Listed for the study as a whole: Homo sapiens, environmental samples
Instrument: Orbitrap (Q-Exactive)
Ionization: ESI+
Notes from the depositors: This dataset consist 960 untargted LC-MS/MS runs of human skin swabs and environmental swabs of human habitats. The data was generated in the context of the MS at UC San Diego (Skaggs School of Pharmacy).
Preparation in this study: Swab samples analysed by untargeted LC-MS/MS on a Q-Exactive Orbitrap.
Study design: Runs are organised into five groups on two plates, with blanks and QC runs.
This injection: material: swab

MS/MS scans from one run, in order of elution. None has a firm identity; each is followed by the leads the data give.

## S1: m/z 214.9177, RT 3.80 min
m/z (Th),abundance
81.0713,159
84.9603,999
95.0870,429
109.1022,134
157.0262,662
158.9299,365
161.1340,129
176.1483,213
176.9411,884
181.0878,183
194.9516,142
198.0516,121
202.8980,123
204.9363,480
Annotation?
Likely inorganic or metal-containing ion. A better scan would help confirm this.

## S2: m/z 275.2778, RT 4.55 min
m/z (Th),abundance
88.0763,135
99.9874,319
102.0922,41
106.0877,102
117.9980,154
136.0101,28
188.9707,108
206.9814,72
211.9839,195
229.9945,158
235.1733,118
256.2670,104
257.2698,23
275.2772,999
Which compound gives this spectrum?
Tentative composition C16H36NO2+. What was isolated is the M+1 isotope of that ion.

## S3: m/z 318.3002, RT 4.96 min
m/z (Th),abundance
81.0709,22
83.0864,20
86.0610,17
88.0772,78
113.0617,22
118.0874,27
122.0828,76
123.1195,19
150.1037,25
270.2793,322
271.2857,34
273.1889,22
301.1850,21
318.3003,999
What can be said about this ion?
Fragment formulas: 270.2793 C17H36NO+, 118.0874 C5H12NO2+. Tentative composition C18H40NO3+.

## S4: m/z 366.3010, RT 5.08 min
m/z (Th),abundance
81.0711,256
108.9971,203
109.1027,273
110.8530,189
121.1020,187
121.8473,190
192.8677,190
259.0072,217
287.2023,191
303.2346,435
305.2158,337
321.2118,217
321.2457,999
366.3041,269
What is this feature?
The ion is C22H40NO3+. A better scan would help confirm this. Much of the strong signal is not assigned to this ion.

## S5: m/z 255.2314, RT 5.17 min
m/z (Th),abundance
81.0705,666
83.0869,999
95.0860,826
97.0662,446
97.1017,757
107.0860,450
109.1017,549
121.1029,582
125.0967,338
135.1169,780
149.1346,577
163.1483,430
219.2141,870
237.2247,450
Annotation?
The ion is C16H31O2+. A better scan would help confirm this.

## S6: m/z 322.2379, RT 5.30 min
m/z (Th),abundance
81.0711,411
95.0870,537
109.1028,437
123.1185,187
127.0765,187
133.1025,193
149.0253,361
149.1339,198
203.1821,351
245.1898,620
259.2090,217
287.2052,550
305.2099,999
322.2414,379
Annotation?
Tentative composition C19H32NO3+. Another ion of the same compound would help confirm this.

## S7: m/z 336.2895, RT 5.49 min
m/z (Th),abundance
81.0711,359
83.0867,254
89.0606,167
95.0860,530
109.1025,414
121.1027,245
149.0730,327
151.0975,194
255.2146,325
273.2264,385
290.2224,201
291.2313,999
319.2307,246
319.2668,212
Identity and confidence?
Tentative composition C21H38NO2+. The call may need more than this one scan.

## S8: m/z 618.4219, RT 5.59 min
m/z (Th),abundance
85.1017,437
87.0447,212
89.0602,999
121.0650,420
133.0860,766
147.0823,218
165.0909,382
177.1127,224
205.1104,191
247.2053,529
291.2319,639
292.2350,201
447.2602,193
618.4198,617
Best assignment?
Fragments with one fitting formula: 121.0650 C8H9O+, 89.0602 C4H9O2+, 87.0447 C4H7O2+, 85.1017 C6H13+. Often a marker: 89.0602 (polyethylene glycol unit); isomers are possible. No confident formula. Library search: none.
